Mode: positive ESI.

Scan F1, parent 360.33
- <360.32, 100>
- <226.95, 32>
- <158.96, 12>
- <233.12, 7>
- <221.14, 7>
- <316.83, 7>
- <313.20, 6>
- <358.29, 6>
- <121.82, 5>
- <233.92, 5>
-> The ion is C22H43NNaO+. Another ion of the same compound would help confirm this. RT = 10.4 min

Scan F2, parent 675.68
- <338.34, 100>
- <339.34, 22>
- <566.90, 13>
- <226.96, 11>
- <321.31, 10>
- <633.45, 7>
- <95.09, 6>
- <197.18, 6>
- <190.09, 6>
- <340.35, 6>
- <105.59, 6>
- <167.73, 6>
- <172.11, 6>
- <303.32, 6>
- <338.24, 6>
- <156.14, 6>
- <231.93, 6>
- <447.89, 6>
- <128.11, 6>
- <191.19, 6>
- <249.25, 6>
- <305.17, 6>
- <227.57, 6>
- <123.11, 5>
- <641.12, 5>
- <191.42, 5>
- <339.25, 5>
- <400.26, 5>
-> Tentative composition C44H87N2O2+. Another ion of the same compound would help confirm this. RT = 10.5 min

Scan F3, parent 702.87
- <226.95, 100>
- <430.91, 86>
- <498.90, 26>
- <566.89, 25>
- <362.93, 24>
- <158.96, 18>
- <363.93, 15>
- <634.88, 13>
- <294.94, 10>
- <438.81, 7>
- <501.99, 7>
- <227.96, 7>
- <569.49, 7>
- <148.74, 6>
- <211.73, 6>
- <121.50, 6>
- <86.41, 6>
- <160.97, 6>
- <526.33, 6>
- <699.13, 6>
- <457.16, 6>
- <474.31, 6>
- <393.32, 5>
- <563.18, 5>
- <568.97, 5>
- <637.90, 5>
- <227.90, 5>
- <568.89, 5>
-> Reads as salt cluster ion (C10H6O16F6Na9+). A better scan would help confirm this. RT = 10.6 min

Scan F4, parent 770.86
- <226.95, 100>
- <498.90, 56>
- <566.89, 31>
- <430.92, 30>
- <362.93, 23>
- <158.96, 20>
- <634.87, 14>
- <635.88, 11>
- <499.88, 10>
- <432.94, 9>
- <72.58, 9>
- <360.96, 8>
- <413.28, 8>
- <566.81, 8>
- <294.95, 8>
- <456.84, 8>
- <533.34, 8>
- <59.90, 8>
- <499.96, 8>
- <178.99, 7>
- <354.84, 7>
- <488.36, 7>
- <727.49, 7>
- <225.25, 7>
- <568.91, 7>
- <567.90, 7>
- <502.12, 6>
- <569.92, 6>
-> Reads as salt cluster ion (C11H7O18F6Na10+). A better scan would help confirm this. RT = 10.7 min

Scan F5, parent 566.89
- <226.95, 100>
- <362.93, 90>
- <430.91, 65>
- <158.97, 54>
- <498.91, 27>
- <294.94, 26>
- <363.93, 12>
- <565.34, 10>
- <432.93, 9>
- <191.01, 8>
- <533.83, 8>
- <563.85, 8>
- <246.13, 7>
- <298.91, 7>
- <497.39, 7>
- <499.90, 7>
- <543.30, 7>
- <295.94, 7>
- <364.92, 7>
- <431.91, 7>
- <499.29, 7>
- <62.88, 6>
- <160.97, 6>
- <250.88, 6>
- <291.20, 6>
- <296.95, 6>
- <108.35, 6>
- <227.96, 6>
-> Likely inorganic or metal-containing ion. A better scan would help confirm this. RT = 10.8 min

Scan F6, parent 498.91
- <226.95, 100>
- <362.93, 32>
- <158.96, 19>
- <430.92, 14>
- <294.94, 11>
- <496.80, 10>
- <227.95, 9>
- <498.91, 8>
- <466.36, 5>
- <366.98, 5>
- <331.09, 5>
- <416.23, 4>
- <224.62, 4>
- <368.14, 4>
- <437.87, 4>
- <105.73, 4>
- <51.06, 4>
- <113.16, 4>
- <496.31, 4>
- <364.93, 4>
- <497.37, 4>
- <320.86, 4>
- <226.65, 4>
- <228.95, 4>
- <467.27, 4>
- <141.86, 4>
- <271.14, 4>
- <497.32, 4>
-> Likely inorganic or metal-containing ion. A better scan would help confirm this. RT = 10.9 min

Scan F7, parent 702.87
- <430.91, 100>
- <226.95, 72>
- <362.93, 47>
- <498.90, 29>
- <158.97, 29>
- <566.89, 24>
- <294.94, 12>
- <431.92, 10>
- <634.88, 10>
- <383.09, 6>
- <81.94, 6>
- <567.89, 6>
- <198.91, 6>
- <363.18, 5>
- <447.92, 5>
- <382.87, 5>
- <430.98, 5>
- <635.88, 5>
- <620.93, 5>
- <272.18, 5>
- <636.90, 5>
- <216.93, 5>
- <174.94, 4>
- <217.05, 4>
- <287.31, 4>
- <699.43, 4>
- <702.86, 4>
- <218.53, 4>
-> Reads as salt cluster ion (C10H6O16F6Na9+). A better scan would help confirm this. RT = 11.1 min

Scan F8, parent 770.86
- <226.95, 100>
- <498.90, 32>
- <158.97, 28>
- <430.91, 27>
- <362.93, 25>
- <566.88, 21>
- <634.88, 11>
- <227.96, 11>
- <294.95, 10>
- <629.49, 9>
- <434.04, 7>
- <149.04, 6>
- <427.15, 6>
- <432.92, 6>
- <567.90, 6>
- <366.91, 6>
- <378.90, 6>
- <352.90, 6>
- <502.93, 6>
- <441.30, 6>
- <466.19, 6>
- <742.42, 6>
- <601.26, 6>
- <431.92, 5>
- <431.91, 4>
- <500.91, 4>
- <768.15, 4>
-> Reads as salt cluster ion (C11H7O18F6Na10+). A better scan would help confirm this. RT = 11.2 min

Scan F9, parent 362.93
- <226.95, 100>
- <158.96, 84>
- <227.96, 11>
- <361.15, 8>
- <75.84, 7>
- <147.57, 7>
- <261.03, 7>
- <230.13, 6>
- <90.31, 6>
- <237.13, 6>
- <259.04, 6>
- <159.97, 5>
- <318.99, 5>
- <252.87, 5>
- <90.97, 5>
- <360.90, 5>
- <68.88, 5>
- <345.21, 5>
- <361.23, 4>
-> Likely inorganic or metal-containing ion. A better scan would help confirm this. RT = 11.3 min

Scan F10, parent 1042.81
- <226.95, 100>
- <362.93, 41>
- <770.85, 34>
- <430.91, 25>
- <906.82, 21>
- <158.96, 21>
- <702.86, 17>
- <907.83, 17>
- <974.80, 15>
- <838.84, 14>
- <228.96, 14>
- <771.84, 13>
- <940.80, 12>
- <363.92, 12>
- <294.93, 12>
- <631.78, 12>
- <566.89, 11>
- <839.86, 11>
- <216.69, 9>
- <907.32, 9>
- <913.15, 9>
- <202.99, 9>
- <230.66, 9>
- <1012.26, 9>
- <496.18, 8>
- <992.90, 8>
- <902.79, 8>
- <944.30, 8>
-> Tentative composition C64H109NNaO8+. Another ion of the same compound would help confirm this. RT = 11.4 min

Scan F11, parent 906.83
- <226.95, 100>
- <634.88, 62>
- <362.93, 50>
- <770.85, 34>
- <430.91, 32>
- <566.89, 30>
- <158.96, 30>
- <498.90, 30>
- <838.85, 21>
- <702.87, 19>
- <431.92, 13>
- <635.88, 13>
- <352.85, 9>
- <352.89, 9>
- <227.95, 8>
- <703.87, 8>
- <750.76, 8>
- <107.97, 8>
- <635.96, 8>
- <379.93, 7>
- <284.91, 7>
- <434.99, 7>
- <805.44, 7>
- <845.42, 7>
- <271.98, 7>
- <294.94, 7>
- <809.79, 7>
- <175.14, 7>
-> Reads as salt cluster ion (C13H13O26Na14+). A better scan would help confirm this. RT = 11.6 min

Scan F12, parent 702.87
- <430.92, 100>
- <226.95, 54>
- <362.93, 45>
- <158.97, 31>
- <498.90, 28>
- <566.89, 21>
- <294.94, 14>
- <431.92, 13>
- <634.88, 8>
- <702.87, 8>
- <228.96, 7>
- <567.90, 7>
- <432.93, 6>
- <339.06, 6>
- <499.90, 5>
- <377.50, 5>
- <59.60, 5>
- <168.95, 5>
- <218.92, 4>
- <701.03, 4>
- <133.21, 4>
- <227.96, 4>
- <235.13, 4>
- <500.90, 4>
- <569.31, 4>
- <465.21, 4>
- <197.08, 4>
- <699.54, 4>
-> Reads as salt cluster ion (C10H6O16F6Na9+). A better scan would help confirm this. RT = 11.6 min

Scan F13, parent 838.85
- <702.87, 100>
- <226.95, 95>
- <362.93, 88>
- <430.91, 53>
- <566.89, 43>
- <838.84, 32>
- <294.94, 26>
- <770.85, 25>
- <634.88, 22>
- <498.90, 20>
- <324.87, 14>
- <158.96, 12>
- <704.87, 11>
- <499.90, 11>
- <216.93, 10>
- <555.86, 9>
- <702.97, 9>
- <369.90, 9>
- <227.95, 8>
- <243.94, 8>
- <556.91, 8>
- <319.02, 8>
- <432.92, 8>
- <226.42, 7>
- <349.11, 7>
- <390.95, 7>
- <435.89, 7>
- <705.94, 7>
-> Reads as salt cluster ion (C12H8O20F6Na11+). A better scan would help confirm this. RT = 11.7 min

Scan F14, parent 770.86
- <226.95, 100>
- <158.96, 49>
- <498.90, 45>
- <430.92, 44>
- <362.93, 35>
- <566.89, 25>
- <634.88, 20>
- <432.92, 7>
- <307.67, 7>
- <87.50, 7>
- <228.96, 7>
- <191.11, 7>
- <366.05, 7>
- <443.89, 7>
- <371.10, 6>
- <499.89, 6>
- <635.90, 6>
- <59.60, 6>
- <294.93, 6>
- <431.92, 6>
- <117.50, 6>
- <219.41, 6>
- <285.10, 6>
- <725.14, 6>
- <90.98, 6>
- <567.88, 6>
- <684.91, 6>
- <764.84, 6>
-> Reads as salt cluster ion (C11H7O18F6Na10+). A better scan would help confirm this. RT = 11.7 min

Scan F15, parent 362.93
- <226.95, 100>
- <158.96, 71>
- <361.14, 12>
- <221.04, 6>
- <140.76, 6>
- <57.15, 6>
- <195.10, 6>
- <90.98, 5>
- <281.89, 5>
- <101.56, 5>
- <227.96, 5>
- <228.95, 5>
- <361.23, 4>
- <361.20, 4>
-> Likely inorganic or metal-containing ion. A better scan would help confirm this. RT = 11.8 min

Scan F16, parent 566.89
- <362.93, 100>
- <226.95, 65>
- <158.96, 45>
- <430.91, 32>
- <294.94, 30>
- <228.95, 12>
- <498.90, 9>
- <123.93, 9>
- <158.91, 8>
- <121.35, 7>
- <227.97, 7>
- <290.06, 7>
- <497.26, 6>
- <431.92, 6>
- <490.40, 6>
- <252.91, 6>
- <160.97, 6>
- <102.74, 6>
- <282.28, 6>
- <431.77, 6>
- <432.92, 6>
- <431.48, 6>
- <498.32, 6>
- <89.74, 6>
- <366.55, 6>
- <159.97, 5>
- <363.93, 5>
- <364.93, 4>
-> Likely inorganic or metal-containing ion. A better scan would help confirm this. RT = 11.8 min

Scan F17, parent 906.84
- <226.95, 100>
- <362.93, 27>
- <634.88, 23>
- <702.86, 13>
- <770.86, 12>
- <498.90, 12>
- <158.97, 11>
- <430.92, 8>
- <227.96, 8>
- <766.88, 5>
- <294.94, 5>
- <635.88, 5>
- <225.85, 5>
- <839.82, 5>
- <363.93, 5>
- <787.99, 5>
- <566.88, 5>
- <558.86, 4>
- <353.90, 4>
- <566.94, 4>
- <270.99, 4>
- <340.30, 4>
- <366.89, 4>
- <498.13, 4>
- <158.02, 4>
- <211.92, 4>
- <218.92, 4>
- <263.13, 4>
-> Reads as salt cluster ion (C13H13O26Na14+). A better scan would help confirm this. RT = 12.1 min

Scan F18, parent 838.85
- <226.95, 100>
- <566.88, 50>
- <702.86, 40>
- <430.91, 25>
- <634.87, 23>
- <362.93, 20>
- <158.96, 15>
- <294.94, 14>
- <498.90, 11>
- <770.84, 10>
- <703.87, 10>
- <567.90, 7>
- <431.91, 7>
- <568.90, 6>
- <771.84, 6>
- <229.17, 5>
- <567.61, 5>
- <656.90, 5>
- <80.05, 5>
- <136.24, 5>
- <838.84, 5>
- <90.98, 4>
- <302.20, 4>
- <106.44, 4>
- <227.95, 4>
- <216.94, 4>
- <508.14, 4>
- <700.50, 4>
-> Reads as salt cluster ion (C12H8O20F6Na11+). A better scan would help confirm this. RT = 12.2 min

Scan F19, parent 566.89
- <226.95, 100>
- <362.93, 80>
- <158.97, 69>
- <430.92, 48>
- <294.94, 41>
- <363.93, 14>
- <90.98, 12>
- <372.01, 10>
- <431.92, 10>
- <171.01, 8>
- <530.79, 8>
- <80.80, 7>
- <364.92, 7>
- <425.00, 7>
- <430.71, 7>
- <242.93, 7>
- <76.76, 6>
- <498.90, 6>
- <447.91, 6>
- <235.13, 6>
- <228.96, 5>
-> Likely inorganic or metal-containing ion. A better scan would help confirm this. RT = 12.3 min

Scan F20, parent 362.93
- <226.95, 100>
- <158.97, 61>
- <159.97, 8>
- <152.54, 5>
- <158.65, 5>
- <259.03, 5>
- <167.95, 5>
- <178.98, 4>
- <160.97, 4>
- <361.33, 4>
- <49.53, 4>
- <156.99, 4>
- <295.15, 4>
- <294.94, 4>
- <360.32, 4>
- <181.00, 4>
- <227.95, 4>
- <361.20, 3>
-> Likely inorganic or metal-containing ion. A better scan would help confirm this. RT = 12.4 min

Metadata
Instrument: maXis
Preparation in this study: Compounds in DMSO at 10 mM, pooled from plate wells, analysed by LC-MS/MS on a maXis qTOF.
This injection: material: pooled drug library compounds in DMSO; extract: DMSO; run type: standard; source collection: NIH clinical collection plate
Project: FDA(Selleckchemicals) NIHcollectionIandII
